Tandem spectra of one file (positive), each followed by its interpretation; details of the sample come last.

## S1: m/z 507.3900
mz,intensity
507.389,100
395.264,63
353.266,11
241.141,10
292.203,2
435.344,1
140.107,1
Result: Tentative formulas, best first: C28H51N4O4+ (score 0.14, explains 96%). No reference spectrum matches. tR 9.5 min.

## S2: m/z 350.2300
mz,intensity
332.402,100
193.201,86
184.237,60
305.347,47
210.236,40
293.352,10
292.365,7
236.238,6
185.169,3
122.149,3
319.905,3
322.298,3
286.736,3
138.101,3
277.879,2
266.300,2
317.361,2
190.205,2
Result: Ion formula probably C20H32NO4+. This scan alone may not settle the call. Much of the strong signal is not assigned to this ion. tR 9.6 min.

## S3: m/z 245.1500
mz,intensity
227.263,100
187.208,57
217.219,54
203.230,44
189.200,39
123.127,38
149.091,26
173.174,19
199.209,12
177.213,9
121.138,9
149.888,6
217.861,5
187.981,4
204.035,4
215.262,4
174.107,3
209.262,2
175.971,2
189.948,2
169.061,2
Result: Ion formula C14H22NaO2+; adduct and structure open. This ion alone may not settle the call. Much of the strong signal is not assigned to this ion. tR 9.6 min.

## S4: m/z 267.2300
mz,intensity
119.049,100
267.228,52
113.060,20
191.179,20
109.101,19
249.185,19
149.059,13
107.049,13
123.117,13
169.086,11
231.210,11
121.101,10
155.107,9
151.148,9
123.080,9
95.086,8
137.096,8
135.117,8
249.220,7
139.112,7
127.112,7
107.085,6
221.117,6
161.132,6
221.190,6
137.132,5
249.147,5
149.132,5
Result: Precursor loses 2 H2O to 231.210. Tentative formulas, best first: C17H31O2+ (score 0.74, explains 85%). Assuming C17H31O2+: assigned ions: 249.220 C17H29O+, 231.210 C17H27+, 221.190 C15H25O+, 191.179 C14H23+, 155.107 C9H15O2+, 151.148 C11H19+, 149.132 C11H17+, 139.112 C9H15O+, 137.132 C10H17+, 137.096 C9H13O+, 135.117 C10H15+, 127.112 C8H15O+, 123.117 C9H15+, 123.080 C8H11O+, 121.101 C9H13+, 113.060 C6H9O2+, 109.101 C8H13+, 107.085 C8H11+, 107.049 C7H7O+, 95.086 C7H11+. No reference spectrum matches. tR 9.1 min.

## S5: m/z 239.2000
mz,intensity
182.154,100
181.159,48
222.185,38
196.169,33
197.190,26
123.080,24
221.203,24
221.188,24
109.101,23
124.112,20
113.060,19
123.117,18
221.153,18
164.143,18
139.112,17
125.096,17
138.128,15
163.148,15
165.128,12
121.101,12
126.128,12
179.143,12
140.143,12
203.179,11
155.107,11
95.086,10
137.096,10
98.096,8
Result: Ion C15H27O2+, likely [M+H]+ of C15H26O2; structure open. tR 9.5 min.

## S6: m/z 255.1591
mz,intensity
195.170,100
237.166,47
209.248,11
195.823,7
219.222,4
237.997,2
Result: Ion formula probably C14H23O4+. This scan alone may not settle the call. Much of the strong signal is not assigned to this ion. tR 9.1 min.

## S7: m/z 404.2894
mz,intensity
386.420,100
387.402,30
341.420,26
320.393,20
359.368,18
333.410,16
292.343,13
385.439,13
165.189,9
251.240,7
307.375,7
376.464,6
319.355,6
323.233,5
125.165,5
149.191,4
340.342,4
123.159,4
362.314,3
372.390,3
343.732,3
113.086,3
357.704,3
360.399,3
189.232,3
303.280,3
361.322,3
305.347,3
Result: Ion formula probably C23H38N3O3+. This scan alone may not settle the call. tR 9.5 min.

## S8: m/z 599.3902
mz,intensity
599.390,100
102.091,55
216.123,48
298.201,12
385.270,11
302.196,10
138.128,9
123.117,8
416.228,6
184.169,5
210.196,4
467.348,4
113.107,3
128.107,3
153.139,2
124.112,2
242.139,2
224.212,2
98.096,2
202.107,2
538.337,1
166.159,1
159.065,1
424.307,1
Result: Fragments with one fitting formula: 138.128 C9H16N+, 123.117 C9H15+, 113.107 C6H13N2+. Tentative formulas, best first: C31H55N2O9+ (score 0.11, explains 93%). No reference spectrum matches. tR 9.0 min.

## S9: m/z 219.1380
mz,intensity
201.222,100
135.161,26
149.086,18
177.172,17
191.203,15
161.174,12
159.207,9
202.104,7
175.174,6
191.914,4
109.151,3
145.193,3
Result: Ion formula C14H19O2+; adduct and structure open. This scan alone may not settle the call. Much of the strong signal is not assigned to this ion. tR 9.7 min.

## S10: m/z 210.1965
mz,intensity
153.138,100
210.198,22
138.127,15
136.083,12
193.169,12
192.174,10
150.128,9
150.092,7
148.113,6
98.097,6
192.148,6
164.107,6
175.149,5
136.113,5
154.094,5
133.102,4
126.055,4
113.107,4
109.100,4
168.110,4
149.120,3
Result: Ion C12H24N3+, likely [M+H]+ of C12H23N3; structure open. This scan alone may not settle the call. Confidence 0.79. tR 9.2 min.
Peak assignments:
- 98.097 C6H12N+
- 138.127 C9H16N+ (C3H8N2 lost)
- 150.128 C10H16N+ (C2H8N2 lost)
- 153.138 C9H17N2+ (C3H7N lost)
- 193.169 C12H21N2+ (NH3 lost)
- 210.198 C12H24N3+ precursor

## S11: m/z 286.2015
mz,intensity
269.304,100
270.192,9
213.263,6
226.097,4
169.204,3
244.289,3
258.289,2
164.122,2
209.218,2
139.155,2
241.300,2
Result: Ion formula probably C15H28NO4+. This scan alone may not settle the call. Much of the strong signal is not assigned to this ion. tR 9.4 min.

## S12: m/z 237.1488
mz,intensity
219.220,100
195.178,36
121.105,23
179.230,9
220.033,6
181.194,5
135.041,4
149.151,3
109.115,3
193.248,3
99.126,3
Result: Ion formula probably C14H21O3+. This scan alone may not settle the call. Much of the strong signal is not assigned to this ion. tR 9.4 min.

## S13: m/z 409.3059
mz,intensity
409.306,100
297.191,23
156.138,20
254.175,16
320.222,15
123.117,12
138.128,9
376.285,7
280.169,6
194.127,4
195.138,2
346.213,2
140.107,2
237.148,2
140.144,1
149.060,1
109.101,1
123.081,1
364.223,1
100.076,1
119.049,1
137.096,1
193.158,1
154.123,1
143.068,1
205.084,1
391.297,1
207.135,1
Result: Ion C23H41N2O4+, likely [M+H]+ of C23H40N2O4; structure open. Confidence 0.88. tR 9.0 min.
Peak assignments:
- 100.076 C5H10NO+
- 109.101 C8H13+
- 119.049 C8H7O+
- 123.081 C8H11O+
- 123.117 C9H15+
- 137.096 C9H13O+
- 138.128 C9H16N+
- 140.107 C8H14NO+
- 140.144 C9H18N+
- 149.060 C9H9O2+
- 154.123 C9H16NO+
- 156.138 C9H18NO+
- 193.158 C13H21O+
- 195.138 C12H19O2+
- 237.148 C14H21O3+
- 254.175 C14H24NO3+
- 320.222 C19H30NO3+ (C4H11NO lost)
- 409.306 C23H41N2O4+ precursor

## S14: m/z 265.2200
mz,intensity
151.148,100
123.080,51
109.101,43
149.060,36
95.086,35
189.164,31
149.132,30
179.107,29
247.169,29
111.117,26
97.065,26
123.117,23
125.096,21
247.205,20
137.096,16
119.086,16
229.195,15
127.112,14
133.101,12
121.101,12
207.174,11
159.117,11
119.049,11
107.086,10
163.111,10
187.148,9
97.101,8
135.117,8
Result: No confident formula. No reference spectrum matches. tR 9.0 min.

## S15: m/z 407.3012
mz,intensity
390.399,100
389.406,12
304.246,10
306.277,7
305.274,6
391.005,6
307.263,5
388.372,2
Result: Ion formula probably C22H39N4O3+. This scan alone may not settle the call. Much of the strong signal is not assigned to this ion. tR 9.1 min.

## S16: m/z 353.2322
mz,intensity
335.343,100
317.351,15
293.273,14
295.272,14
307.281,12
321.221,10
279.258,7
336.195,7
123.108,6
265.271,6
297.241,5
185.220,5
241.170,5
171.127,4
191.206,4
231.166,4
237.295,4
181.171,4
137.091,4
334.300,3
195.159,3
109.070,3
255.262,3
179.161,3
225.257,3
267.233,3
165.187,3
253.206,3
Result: Ion formula C20H33O5+; adduct and structure open. This scan alone may not settle the call. Much of the strong signal is not assigned to this ion. tR 9.0 min.

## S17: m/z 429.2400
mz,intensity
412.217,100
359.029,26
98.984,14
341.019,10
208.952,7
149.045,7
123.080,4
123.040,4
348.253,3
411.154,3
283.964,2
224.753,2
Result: Reads as siloxane background ion. This scan alone may not settle the call. Confidence 0.93. tR 9.3 min.

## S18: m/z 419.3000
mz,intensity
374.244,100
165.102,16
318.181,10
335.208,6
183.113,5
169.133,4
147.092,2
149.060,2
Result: Precursor loses C2H7N to 374.244. Tentative formulas, best first: C23H39N4O3+ (score 0.40, explains 100%). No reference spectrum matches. tR 9.3 min.

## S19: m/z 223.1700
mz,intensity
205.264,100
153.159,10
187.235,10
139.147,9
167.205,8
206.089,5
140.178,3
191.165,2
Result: Ion formula C14H23O2+; adduct and structure open. This scan alone may not settle the call. Much of the strong signal is not assigned to this ion. tR 9.5 min.

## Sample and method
Organism: Homo sapiens
Acquired on: LTQ Orbitrap Velos
This injection: treatment: icMERS-CoV infection; time: 36 h; method: lipidomics LC-MS/MS positive mode, HSS T3 column, LTQ Orbitrap Velos; material: primary human airway epithelial cells
Title: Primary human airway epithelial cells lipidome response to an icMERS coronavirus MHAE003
